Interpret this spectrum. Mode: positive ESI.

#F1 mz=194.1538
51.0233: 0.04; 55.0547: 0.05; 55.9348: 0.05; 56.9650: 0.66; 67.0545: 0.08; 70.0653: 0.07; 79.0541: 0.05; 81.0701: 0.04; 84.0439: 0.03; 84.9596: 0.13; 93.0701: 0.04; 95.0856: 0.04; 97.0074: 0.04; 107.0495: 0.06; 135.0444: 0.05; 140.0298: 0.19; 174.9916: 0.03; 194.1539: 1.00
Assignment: Ion formula probably C12H20NO+. A better scan would help confirm this. Eluted at 1.4 min.

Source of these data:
Source: Homo sapiens
Instrument: Q Exactive
Sample: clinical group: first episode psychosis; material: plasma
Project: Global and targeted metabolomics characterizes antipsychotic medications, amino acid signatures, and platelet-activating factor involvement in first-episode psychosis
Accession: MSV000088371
